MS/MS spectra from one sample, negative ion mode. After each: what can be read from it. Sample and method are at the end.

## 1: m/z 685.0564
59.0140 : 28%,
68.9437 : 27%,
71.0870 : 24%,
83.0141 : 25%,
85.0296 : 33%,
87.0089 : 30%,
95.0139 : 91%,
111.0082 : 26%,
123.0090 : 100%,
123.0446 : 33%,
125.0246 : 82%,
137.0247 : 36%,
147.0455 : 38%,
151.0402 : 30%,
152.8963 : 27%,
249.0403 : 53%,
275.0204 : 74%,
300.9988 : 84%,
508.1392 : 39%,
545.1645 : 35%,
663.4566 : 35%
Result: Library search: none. Formula: undetermined. Small ions: 125.0246 C6H5O3-, 95.0139 C5H3O2-, 87.0089 C3H3O3-, 85.0296 C4H5O2-, 59.0140 C2H3O2-. Retention time: 77 s. Energy setting: 60.

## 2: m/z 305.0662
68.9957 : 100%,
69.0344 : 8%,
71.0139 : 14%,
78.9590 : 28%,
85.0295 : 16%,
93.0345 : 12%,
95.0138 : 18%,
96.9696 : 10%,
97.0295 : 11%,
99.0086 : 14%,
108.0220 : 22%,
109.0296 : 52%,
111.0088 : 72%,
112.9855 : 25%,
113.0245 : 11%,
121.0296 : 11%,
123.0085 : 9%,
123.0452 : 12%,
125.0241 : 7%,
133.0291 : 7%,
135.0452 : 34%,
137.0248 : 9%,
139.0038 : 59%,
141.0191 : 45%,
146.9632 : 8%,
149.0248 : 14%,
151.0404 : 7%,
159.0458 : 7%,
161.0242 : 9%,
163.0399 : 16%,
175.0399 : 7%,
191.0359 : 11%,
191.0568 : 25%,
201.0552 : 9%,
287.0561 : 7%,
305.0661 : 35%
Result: C15H13O7-; most likely C15H14O7 as [M-H]-. No structure assigned. Estimated probability 0.99. Retention time: 57 s. Energy setting: 60.
Possible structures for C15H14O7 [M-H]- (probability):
- 0.13 Oc1ccc(C2Oc3cc(O)c(O)c(O)c3CC2O)cc1O
- 0.10 Oc1ccc(C2CC(O)c3c(O)cc(O)c(O)c3O2)cc1O (in silico)
- 0.03 Oc1ccc(C2Oc3c(O)c(O)cc(O)c3CC2O)cc1O (in silico)
- 0.74 something else

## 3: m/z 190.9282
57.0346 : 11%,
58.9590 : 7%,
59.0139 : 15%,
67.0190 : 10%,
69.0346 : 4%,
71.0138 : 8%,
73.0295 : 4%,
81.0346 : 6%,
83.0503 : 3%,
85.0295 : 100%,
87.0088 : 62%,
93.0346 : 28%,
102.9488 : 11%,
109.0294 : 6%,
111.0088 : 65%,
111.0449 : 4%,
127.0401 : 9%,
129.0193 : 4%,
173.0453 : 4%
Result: Reads as inorganic or metal-containing ion. A better scan would help confirm this. Estimated probability 0.78. The spectrum may be mixed. Retention time: 67 s. Energy setting: 60.

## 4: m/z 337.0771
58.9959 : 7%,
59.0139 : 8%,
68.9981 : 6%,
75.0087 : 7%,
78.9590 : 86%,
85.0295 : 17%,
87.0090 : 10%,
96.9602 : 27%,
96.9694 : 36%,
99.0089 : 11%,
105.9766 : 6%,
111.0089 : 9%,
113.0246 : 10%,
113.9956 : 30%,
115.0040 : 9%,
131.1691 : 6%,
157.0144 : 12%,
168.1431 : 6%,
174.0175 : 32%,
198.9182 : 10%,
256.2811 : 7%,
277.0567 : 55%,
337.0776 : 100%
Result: Ion formula probably C12H17O11-. This spectrum alone may not be enough to confirm it. Estimated probability 0.80. Retention time: 47 s. Energy setting: 60.

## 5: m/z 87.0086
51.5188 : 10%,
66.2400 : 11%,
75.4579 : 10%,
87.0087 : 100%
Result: Composition C3H3O3-; not identified further. Possibly formed in the source. Retention time: 101 s. Energy setting: 60.

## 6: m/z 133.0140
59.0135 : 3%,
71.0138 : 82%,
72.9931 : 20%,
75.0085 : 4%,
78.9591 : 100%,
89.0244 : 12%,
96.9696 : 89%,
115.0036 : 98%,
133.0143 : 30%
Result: Composition C4H5O5-; not identified further. Estimated probability 0.99. The spectrum may be mixed. Retention time: 87 s. Energy setting: 60.

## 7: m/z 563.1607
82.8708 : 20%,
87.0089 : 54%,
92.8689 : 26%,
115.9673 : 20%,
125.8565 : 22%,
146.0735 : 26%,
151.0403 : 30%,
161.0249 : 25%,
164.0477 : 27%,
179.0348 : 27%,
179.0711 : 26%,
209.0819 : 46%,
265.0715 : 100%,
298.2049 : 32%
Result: Ion formula probably C23H31O16-. A better scan would help confirm this. Estimated probability 0.84. Retention time: 69 s. Energy setting: 60.

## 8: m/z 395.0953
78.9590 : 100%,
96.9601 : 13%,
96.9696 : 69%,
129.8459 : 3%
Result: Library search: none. Candidate ion formulas, none certain: C11H24O13P- (72% of fragment height). If right, neutral C11H25O13P, [M-H]-. If C11H24O13P-: assigned ions: 96.9696 H2O4P-, 78.9590 O3P-. Retention time: 47 s. Energy setting: 60.

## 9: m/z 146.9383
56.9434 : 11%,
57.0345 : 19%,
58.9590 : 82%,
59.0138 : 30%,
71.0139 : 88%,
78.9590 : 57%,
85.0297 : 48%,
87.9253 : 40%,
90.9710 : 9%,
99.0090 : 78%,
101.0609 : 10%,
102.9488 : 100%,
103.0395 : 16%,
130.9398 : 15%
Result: Reads as inorganic or metal-containing ion. Estimated probability 0.80. The spectrum may be mixed. Retention time: 103 s. Energy setting: 60.

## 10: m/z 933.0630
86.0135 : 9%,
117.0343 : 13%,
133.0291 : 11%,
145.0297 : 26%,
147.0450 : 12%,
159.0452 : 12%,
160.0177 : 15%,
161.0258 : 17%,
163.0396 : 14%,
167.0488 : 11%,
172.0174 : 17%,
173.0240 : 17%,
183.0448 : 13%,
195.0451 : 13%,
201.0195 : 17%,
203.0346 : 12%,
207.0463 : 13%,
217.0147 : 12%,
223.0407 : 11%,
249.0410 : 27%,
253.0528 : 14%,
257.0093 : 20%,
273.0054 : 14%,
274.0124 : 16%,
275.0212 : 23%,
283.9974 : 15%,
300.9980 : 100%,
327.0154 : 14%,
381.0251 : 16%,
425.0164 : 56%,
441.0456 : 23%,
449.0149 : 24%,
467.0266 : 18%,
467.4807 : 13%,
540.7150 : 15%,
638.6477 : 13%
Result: Main product ions: 441.0456 C21H13O11-, 249.0410 C12H9O6-, 163.0396 C9H7O3-, 145.0297 C9H5O2-. Tentatively O=C1Oc2cc3c(c(O)c2O)-c2c(cc(O)c(O)c2O)C(=O)OC2C(O)OC4COC(=O)c5cc(c(O)c(O)c5-c5c(cc(O)c(O)c5O)C(=O)OC4C2OC3=O)Oc2c1cc(O)c(O)c2O or a related isomer (C41H26O26, [M-H]-). Likely class: Tannins. Estimated probability 0.51. Retention time: 89 s. Energy setting: 60.
Possible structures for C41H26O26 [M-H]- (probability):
- 0.30 Castalagin, O=C1OCC2OC(=O)c3cc(O)c(O)c(O)c3-c3c(O)c(O)c(O)c4c3C(=O)OC(C2OC(=O)c2cc(O)c(O)c(O)c2-c2c1cc(O)c(O)c2O)C1OC(=O)c2c-4c(O)c(O)c(O)c2C1O
- 0.18 O=C1Oc2cc3c(c(O)c2O)-c2c(cc(O)c(O)c2O)C(=O)OC2C(O)OC4COC(=O)c5cc(c(O)c(O)c5-c5c(cc(O)c(O)c5O)C(=O)OC4C2OC3=O)Oc2c1cc(O)c(O)c2O
- 0.05 O=C1OCC2OC(=O)c3cc(O)c(O)c(O)c3-c3c(O)c(O)c(O)c4c3C(=O)OC(C2OC(=O)c2cc(O)c(O)c(O)c2-c2cc1c(O)c(O)c2O)C1OC(=O)c2c-4c(O)c(O)c(O)c2C1O
- 0.05 O=C1Oc2c(c(O)cc3c2-c2c(cc(O)c(O)c2O)C(=O)OC2C(COC3=O)OC(O)C3OC(=O)c4cc(O)c(O)c(O)c4-c4c(cc(O)c(O)c4O)C(=O)OC32)Oc2c1cc(O)c(O)c2O
- 0.04 Alnusiin, O=C1OCC2OC(O)C3OC(=O)c4cc(O)c(O)c(O)c4-c4c(cc(O)c(O)c4O)C(=O)OC3C2OC(=O)c2cc(O)c(O)c3oc(=O)c4cc(O)c(c(O)c4c23)Oc2c1cc(O)c(O)c2O
- 0.38 something else

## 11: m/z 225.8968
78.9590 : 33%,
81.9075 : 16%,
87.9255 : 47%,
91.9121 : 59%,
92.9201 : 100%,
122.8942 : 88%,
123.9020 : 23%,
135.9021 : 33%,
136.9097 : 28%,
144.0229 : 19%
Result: Reads as inorganic or metal-containing ion. Estimated probability 0.80. Retention time: 9 s. Energy setting: 60.

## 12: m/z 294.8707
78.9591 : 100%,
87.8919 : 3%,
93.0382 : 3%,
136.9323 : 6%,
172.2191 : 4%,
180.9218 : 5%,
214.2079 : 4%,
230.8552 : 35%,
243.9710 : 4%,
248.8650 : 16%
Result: Reads as inorganic or metal-containing ion. Estimated probability 0.80. Retention time: 20 s. Energy setting: 60.

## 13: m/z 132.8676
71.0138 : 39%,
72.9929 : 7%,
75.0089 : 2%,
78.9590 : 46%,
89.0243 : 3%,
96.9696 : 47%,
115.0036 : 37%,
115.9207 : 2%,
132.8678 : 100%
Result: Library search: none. Formula: undetermined. The spectrum may be mixed. Retention time: 98 s. Energy setting: 60.

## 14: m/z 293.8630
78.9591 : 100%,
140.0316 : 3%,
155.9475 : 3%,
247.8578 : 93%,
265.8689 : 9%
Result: Reads as inorganic or metal-containing ion. Estimated probability 0.80. Retention time: 8 s. Energy setting: 60.

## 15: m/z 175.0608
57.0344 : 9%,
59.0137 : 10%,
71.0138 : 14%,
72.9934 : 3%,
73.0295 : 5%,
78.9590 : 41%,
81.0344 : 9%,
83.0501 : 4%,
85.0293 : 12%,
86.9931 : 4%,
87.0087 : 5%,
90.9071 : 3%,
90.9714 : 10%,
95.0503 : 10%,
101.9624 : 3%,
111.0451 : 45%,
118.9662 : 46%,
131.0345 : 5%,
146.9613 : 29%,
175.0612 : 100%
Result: Fragment formulas: 111.0451 C6H7O2-, 95.0503 C6H7O-, 85.0293 C4H5O2-, 81.0344 C5H5O-, 71.0138 C3H3O2-, 59.0137 C2H3O2-. Ion formula probably C7H11O5-. Retention time: 40 s. Energy setting: 60.

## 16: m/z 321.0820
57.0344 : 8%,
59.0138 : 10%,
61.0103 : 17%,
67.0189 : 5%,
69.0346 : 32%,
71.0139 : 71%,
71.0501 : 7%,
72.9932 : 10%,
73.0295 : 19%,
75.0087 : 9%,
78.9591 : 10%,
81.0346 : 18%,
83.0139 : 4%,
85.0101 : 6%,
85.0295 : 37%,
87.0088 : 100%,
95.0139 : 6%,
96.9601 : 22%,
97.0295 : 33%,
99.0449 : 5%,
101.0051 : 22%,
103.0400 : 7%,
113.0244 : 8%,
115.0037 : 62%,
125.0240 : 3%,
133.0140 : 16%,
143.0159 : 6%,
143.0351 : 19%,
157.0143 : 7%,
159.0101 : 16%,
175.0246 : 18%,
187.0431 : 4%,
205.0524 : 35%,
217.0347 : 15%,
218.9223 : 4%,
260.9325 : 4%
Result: Peaks explained: 115.0037 C4H3O4-, 87.0088 C3H3O3-, 85.0295 C4H5O2-, 71.0139 C3H3O2-. C12H17O10-; most likely C12H18O10 as [M-H]-. No structure assigned. Estimated probability 0.87. The spectrum may be mixed. Retention time: 37 s. Energy setting: 60.

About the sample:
Acquired on: Thermo Q Exactive Orbitrap
This injection: method: negative mode; run type: pooled QC; chromatography: Reversed phase; ACQUITY UPLC BEH C18 (100 x 2.1mm,1.7um); material: Plant
Title: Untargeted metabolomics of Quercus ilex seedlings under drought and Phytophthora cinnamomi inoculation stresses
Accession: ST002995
